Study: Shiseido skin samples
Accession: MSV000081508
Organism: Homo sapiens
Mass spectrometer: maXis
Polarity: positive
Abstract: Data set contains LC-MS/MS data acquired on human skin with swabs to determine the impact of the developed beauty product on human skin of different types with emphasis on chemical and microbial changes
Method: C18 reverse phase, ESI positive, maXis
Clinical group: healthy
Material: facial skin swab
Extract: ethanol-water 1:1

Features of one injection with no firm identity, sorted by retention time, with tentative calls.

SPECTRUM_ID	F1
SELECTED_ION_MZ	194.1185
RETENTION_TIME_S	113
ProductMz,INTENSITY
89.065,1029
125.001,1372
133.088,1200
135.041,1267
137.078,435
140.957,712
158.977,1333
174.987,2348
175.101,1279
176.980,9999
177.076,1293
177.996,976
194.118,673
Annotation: Ion formula probably C11H16NO2+. This scan alone may not settle the call. Some main peaks are unassigned, so the spectrum may be mixed.

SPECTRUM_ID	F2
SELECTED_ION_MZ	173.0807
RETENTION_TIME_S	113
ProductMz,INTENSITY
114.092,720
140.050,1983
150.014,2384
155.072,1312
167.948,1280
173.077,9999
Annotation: Ion formula probably C6H14NaO4+. Another ion of the same compound would help confirm this.

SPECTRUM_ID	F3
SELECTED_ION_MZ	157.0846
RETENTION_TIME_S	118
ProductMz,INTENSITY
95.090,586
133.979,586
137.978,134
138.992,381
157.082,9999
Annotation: Ion formula probably C6H14NaO3+. This scan alone may not settle the call.

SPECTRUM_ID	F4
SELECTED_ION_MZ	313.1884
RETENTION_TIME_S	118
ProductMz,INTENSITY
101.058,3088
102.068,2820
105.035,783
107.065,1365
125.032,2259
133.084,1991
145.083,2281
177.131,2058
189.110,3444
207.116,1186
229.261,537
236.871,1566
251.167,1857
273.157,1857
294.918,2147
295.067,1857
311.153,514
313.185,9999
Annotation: Ion formula probably C13H29O8+. This scan alone may not settle the call.

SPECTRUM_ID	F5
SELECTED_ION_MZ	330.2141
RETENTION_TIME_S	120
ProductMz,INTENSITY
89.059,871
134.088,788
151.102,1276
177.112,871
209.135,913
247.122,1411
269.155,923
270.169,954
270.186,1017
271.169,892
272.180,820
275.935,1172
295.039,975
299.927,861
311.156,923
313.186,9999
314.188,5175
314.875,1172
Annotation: Mass differences fit NH3 to 313.186. Small ions: 89.059 C4H9O2+.

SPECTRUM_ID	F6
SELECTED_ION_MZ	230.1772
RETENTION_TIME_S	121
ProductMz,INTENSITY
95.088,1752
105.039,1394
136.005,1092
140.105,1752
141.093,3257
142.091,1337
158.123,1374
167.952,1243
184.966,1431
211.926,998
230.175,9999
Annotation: Composition C12H24NO3+; not identified further. This scan alone may not settle the call.

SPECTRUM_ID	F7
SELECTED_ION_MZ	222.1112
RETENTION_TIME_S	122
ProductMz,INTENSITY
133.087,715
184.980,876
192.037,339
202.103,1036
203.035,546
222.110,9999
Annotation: Composition C10H17NNaO3+; not identified further. Another ion of the same compound would help confirm this.

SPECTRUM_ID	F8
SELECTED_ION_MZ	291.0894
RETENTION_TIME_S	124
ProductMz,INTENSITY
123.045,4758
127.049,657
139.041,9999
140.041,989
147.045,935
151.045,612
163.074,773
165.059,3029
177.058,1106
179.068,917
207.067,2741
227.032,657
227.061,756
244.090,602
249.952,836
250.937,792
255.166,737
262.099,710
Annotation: Composition C15H15O6+; not identified further. This scan alone may not settle the call.
